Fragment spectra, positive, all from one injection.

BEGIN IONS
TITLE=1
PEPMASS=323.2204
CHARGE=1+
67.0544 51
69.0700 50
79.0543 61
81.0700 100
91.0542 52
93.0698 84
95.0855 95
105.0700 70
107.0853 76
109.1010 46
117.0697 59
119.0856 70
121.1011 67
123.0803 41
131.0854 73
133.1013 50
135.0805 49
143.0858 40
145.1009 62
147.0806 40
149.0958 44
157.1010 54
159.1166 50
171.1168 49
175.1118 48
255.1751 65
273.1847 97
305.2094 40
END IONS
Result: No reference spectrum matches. No confident formula. Neutral losses: H2O to 305.2094. Small ions: 159.1166 C12H15+, 145.1009 C11H13+, 135.0805 C9H11O+, 133.1013 C10H13+, 131.0854 C10H11+, 123.0803 C8H11O+, 121.1011 C9H13+, 119.0856 C9H11+, 117.0697 C9H9+, 109.1010 C8H13+, 107.0853 C8H11+, 105.0700 C8H9+, 95.0855 C7H11+, 93.0698 C7H9+, 91.0542 C7H7+, 81.0700 C6H9+, 79.0543 C6H7+, 69.0700 C5H9+, 67.0544 C5H7+. tR 3.3 min.

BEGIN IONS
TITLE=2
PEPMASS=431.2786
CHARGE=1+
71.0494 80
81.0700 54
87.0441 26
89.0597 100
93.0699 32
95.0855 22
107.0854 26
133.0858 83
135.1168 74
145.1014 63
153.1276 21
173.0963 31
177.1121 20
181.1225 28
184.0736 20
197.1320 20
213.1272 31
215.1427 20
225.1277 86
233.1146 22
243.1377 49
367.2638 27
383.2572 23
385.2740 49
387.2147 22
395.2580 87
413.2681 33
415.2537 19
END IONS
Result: C26H39O5+; most likely C26H38O5 as [M+H]+. No structure assigned. tR 3.3 min.
Peak assignments: m/z 413.2681 C26H37O4+ (H2O lost) | m/z 395.2580 C26H35O3+ (2 H2O lost) | m/z 387.2147 C23H31O5+ (C3H8 lost) | m/z 385.2740 C25H37O3+ (CH2O2 lost) | m/z 383.2572 C25H35O3+ (CH4O2 lost) | m/z 367.2638 C25H35O2+ (CH2O2 + H2O lost) | m/z 243.1377 C16H19O2+ | m/z 225.1277 C16H17O+ | m/z 215.1427 C15H19O+ | m/z 213.1272 C15H17O+ | m/z 197.1320 C15H17+ | m/z 184.0736 C9H12O4+• | m/z 181.1225 C11H17O2+ | m/z 173.0963 C12H13O+ | m/z 153.1276 C10H17O+ | m/z 145.1014 C11H13+ | m/z 135.1168 C10H15+ | m/z 107.0854 C8H11+ | m/z 95.0855 C7H11+ | m/z 93.0699 C7H9+ | m/z 87.0441 C4H7O2+ | m/z 81.0700 C6H9+ | m/z 71.0494 C4H7O+

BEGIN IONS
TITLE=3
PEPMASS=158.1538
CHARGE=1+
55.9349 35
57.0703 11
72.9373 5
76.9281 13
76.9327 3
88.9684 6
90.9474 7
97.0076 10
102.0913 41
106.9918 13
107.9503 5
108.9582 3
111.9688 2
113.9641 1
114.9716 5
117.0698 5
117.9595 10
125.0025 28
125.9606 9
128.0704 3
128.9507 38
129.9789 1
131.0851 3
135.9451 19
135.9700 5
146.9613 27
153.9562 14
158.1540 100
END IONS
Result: C9H20NO+; most likely C9H19NO as [M+H]+. No structure assigned. Some main peaks are unassigned, so the spectrum may be mixed. tR 3.3 min.

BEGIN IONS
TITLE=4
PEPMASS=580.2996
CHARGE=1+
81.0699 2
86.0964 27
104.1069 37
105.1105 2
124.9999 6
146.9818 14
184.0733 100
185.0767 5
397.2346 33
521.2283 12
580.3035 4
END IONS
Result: Best ion formula, uncertain: C28H48NNaO8P+. This ion alone may not settle the call. tR 3.3 min.
Peak assignments: m/z 580.3035 C28H48NNaO8P+ (precursor) | m/z 521.2283 C25H39NaO8P+ (C3H9N lost) | m/z 146.9818 C2H5NaO4P+ | m/z 104.1069 C5H14NO+ | m/z 86.0964 C5H12N+

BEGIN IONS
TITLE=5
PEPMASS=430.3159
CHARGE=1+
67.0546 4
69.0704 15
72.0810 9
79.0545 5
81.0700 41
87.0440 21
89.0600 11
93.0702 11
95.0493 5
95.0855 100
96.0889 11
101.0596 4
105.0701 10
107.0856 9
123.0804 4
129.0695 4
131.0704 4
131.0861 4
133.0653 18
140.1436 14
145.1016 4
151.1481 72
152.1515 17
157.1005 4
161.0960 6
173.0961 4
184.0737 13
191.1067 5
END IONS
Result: C23H44NO6+; most likely C23H40O6 as [M+NH4]+. No structure assigned. tR 3.3 min.
Peak assignments: m/z 191.1067 C12H15O2+ | m/z 184.0737 C9H12O4+• | m/z 173.0961 C12H13O+ | m/z 161.0960 C11H13O+ | m/z 157.1005 C12H13+ | m/z 151.1481 C11H19+ | m/z 133.0653 C9H9O+ | m/z 131.0861 C10H11+ | m/z 123.0804 C8H11O+ | m/z 107.0856 C8H11+ | m/z 105.0701 C8H9+ | m/z 95.0855 C7H11+ | m/z 95.0493 C6H7O+ | m/z 93.0702 C7H9+ | m/z 87.0440 C4H7O2+ | m/z 81.0700 C6H9+ | m/z 79.0545 C6H7+ | m/z 69.0704 C5H9+ | m/z 67.0546 C5H7+
Ranked candidates for C23H40O6 [M+NH4]+: Mexiprostil, CCCCC(C)(OC)C(O)C=CC1C(O)CC(=O)C1CCCCCCC(=O)OC, p=0.25 | 3-methoxy Limaprost, CCCCC(C)CC(O)C=CC1C(O)CC(=O)C1CCCCC(CC(=O)O)OC, p=0.07 | not listed, p=0.68

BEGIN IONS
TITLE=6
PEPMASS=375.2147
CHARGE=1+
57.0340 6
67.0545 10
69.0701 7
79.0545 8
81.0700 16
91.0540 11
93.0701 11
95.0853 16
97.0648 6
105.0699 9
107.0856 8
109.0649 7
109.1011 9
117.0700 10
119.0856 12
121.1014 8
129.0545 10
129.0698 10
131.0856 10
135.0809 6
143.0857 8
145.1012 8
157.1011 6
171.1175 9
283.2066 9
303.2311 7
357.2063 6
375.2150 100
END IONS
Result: Best ion formula, uncertain: C20H32NaO5+. tR 3.3 min.
Peak assignments: m/z 375.2150 C20H32NaO5+ (precursor) | m/z 283.2066 C20H27O+ (H5NaO4 lost) | m/z 171.1175 C13H15+ | m/z 157.1011 C12H13+ | m/z 145.1012 C11H13+ | m/z 143.0857 C11H11+ | m/z 135.0809 C9H11O+ | m/z 131.0856 C10H11+ | m/z 129.0698 C10H9+ | m/z 129.0545 C6H9O3+ | m/z 121.1014 C9H13+ | m/z 119.0856 C9H11+ | m/z 117.0700 C9H9+ | m/z 109.1011 C8H13+ | m/z 109.0649 C7H9O+ | m/z 107.0856 C8H11+ | m/z 105.0699 C8H9+ | m/z 97.0648 C6H9O+ | m/z 95.0853 C7H11+ | m/z 93.0701 C7H9+ | m/z 91.0540 C7H7+ | m/z 81.0700 C6H9+ | m/z 79.0545 C6H7+ | m/z 69.0701 C5H9+ | m/z 67.0545 C5H7+ | m/z 57.0340 C3H5O+

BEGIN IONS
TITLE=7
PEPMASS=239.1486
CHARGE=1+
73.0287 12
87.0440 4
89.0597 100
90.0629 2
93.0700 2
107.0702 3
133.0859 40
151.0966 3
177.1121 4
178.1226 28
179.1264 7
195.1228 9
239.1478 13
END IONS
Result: Likely pentaethylene glycol, OCCOCCOCCOCCOCCO (C10H22O6, [M+H]+). tR 3.3 min.
Peak assignments: m/z 239.1478 C10H23O6+ (precursor) | m/z 195.1228 C8H19O5+ (C2H4O lost) | m/z 133.0859 C6H13O3+ (*CCOCCOCCO) | m/z 89.0597 C4H9O2+ (*CCOCCO) | m/z 87.0440 C4H7O2+ | m/z 73.0287 C3H5O2+
Ranked candidates for C10H22O6 [M+H]+: pentaethylene glycol, OCCOCCOCCOCCOCCO, p=0.85 | not listed, p=0.15

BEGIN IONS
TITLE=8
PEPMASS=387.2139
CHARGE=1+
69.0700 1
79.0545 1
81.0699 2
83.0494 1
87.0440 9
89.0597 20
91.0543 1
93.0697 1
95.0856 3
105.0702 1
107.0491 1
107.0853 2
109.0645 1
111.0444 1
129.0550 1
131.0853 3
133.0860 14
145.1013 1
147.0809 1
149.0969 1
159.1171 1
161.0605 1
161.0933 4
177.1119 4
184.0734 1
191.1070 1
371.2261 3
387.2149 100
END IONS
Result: Best ion formula, uncertain: C21H32NaO5+. tR 3.4 min.
Peak assignments: m/z 387.2149 C21H32NaO5+ (precursor) | m/z 191.1070 C12H15O2+ | m/z 161.0933 C9H14NaO+ | m/z 161.0605 C10H9O2+ | m/z 159.1171 C12H15+ | m/z 149.0969 C10H13O+ | m/z 147.0809 C10H11O+ | m/z 145.1013 C11H13+ | m/z 131.0853 C10H11+ | m/z 129.0550 C6H9O3+ | m/z 111.0444 C6H7O2+ | m/z 109.0645 C7H9O+ | m/z 107.0853 C8H11+ | m/z 107.0491 C7H7O+ | m/z 105.0702 C8H9+ | m/z 95.0856 C7H11+ | m/z 93.0697 C7H9+ | m/z 91.0543 C7H7+ | m/z 87.0440 C4H7O2+ | m/z 83.0494 C5H7O+ | m/z 81.0699 C6H9+ | m/z 79.0545 C6H7+ | m/z 69.0700 C5H9+

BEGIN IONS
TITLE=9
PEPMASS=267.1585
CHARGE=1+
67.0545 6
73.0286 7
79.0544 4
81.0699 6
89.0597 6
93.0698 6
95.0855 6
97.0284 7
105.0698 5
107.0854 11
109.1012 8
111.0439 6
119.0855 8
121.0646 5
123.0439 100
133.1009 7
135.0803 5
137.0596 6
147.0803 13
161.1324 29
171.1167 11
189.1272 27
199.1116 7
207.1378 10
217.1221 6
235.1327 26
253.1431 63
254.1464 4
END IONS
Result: C15H23O4+; most likely C15H22O4 as [M+H]+. No structure assigned. tR 3.4 min.
Peak assignments: m/z 253.1431 C14H21O4+ (CH2 lost) | m/z 235.1327 C14H19O3+ (CH4O lost) | m/z 217.1221 C14H17O2+ (CH6O2 lost) | m/z 207.1378 C13H19O2+ (C2H4O2 lost) | m/z 199.1116 C14H15O+ (CH8O3 lost) | m/z 189.1272 C13H17O+ (C2H6O3 lost) | m/z 171.1167 C13H15+ (C2H8O4 lost) | m/z 161.1324 C12H17+ | m/z 147.0803 C10H11O+ | m/z 137.0596 C8H9O2+ | m/z 135.0803 C9H11O+ | m/z 133.1009 C10H13+ | m/z 123.0439 C7H7O2+ | m/z 121.0646 C8H9O+ | m/z 119.0855 C9H11+ | m/z 111.0439 C6H7O2+ | m/z 109.1012 C8H13+ | m/z 107.0854 C8H11+ | m/z 105.0698 C8H9+ | m/z 97.0284 C5H5O2+ | m/z 95.0855 C7H11+ | m/z 93.0698 C7H9+ | m/z 81.0699 C6H9+ | m/z 79.0544 C6H7+ | m/z 73.0286 C3H5O2+ | m/z 67.0545 C5H7+

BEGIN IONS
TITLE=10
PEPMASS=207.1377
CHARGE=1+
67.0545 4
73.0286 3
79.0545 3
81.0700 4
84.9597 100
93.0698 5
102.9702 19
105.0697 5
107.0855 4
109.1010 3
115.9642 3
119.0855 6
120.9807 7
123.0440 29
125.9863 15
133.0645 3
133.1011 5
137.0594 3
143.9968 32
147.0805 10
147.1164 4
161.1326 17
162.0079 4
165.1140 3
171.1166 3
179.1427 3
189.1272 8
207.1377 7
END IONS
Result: Best ion formula, uncertain: C13H19O2+. Some main peaks are unassigned, so the spectrum may be mixed. tR 3.4 min.

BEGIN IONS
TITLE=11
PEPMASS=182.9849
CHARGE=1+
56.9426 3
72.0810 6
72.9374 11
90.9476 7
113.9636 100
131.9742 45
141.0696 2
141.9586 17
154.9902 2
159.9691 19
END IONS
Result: Likely inorganic or metal-containing ion. tR 3.5 min.

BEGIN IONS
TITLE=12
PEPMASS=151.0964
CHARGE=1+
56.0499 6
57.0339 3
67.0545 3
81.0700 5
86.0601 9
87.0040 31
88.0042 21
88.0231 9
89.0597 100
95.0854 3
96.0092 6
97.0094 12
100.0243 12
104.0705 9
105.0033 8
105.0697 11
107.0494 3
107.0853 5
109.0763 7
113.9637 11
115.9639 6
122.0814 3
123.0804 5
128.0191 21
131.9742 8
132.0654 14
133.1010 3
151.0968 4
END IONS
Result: Tentatively Triethylene glycol, OCCOCCOCCO (C6H14O4, [M+H]+). Some main peaks are unassigned, so the spectrum may be mixed. tR 3.5 min.

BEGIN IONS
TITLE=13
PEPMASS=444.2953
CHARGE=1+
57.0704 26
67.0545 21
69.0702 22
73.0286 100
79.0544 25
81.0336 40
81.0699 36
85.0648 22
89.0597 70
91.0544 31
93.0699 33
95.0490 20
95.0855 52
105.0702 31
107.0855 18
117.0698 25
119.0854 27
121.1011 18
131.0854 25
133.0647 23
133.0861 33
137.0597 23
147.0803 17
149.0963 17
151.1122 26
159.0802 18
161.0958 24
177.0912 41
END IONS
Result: Best ion formula, uncertain: C23H42NO7+. tR 3.5 min.
Peak assignments: m/z 177.0912 C11H13O2+ | m/z 161.0958 C11H13O+ | m/z 159.0802 C11H11O+ | m/z 151.1122 C10H15O+ | m/z 149.0963 C10H13O+ | m/z 147.0803 C10H11O+ | m/z 137.0597 C8H9O2+ | m/z 133.0861 C6H13O3+ | m/z 133.0647 C9H9O+ | m/z 131.0854 C10H11+ | m/z 121.1011 C9H13+ | m/z 119.0854 C9H11+ | m/z 117.0698 C9H9+ | m/z 107.0855 C8H11+ | m/z 105.0702 C8H9+ | m/z 95.0855 C7H11+ | m/z 95.0490 C6H7O+ | m/z 93.0699 C7H9+ | m/z 91.0544 C7H7+ | m/z 89.0597 C4H9O2+ | m/z 85.0648 C5H9O+ | m/z 81.0699 C6H9+ | m/z 81.0336 C5H5O+ | m/z 79.0544 C6H7+ | m/z 73.0286 C3H5O2+ | m/z 69.0702 C5H9+ | m/z 67.0545 C5H7+ | m/z 57.0704 C4H9+

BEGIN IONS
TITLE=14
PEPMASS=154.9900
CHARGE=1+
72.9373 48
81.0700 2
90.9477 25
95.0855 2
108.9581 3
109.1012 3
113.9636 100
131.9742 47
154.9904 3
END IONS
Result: Likely inorganic or metal-containing ion. tR 3.5 min.

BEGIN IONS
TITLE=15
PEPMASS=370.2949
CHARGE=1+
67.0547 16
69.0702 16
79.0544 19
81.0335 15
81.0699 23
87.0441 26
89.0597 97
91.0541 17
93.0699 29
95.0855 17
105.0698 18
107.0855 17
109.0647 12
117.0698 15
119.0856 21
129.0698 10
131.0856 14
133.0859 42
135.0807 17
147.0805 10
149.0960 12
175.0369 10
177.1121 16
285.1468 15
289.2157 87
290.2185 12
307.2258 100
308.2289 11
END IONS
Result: C21H40NO4+; most likely C21H36O4 as [M+NH4]+. No structure assigned. tR 3.5 min.
Peak assignments: m/z 307.2258 C19H31O3+ (C2H9NO lost) | m/z 289.2157 C19H29O2+ (C2H11NO2 lost) | m/z 149.0960 C10H13O+ | m/z 147.0805 C10H11O+ | m/z 135.0807 C9H11O+ | m/z 131.0856 C10H11+ | m/z 129.0698 C10H9+ | m/z 119.0856 C9H11+ | m/z 117.0698 C9H9+ | m/z 109.0647 C7H9O+ | m/z 107.0855 C8H11+ | m/z 105.0698 C8H9+ | m/z 95.0855 C7H11+ | m/z 93.0699 C7H9+ | m/z 91.0541 C7H7+ | m/z 87.0441 C4H7O2+ | m/z 81.0699 C6H9+ | m/z 81.0335 C5H5O+ | m/z 79.0544 C6H7+ | m/z 69.0702 C5H9+ | m/z 67.0547 C5H7+

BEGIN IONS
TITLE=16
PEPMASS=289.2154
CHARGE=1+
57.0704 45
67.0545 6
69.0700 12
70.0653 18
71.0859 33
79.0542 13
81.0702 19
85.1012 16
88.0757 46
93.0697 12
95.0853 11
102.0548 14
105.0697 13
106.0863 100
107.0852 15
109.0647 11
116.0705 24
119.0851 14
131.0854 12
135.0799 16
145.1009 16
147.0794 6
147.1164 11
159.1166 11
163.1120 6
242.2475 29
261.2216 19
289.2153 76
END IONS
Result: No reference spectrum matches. No confident formula. Neutral losses: CO to 261.2216. Small ions: 163.1120 C11H15O+, 159.1166 C12H15+, 147.1164 C11H15+, 145.1009 C11H13+, 131.0854 C10H11+, 119.0851 C9H11+, 109.0647 C7H9O+, 107.0852 C8H11+, 105.0697 C8H9+, 95.0853 C7H11+, 93.0697 C7H9+, 88.0757 C4H10NO+, 85.1012 C6H13+, 81.0702 C6H9+, 79.0542 C6H7+, 71.0859 C5H11+, 70.0653 C4H8N+, 69.0700 C5H9+, 67.0545 C5H7+, 57.0704 C4H9+. tR 3.5 min.

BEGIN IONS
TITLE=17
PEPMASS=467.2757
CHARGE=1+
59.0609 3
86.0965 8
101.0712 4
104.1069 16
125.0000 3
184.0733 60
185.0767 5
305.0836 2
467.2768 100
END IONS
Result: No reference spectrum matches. No confident formula. Small ions: 104.1069 C5H14NO+, 101.0712 C4H9N2O+, 86.0965 C5H12N+. tR 3.5 min.

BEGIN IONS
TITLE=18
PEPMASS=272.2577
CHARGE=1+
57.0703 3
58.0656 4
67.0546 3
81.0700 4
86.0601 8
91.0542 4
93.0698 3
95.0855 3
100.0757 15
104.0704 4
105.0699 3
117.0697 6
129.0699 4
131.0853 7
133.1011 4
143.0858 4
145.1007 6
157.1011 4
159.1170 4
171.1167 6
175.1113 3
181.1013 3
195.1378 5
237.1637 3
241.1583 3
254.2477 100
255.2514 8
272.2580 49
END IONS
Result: Tentatively the lipid SPB 16:1;O2 (C16H33NO2, [M+H]+). tR 3.6 min.
Peak assignments: m/z 272.2580 C16H34NO2+ (precursor) | m/z 254.2477 C16H32NO+ (H2O lost) | m/z 100.0757 C5H10NO+ | m/z 86.0601 C4H8NO+

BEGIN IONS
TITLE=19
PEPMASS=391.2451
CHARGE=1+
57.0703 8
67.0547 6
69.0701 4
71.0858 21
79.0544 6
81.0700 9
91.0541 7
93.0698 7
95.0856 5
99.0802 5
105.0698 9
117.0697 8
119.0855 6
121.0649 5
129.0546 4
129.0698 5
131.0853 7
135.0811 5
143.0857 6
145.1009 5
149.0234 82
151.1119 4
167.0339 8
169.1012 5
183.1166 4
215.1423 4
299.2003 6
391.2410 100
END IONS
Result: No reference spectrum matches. Ranked ion formulas (unconfirmed): C21H36NaO5+ (100% of fragment height). Small ions: 169.1012 C13H13+, 151.1119 C10H15O+, 145.1009 C11H13+, 143.0857 C11H11+, 135.0811 C9H11O+, 131.0853 C10H11+, 129.0698 C10H9+, 121.0649 C8H9O+, 119.0855 C9H11+, 117.0697 C9H9+, 105.0698 C8H9+, 95.0856 C7H11+, 93.0698 C7H9+, 91.0541 C7H7+, 81.0700 C6H9+, 79.0544 C6H7+, 71.0858 C5H11+, 69.0701 C5H9+, 67.0547 C5H7+, 57.0703 C4H9+. tR 3.6 min.

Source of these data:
Source given for the study: environmental samples
Acquired on: Q Exactive
Preparation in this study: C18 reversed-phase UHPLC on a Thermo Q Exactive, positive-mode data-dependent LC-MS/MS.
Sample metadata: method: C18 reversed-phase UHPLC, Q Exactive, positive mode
Data set: EMP 500 Metabolomics
Keywords: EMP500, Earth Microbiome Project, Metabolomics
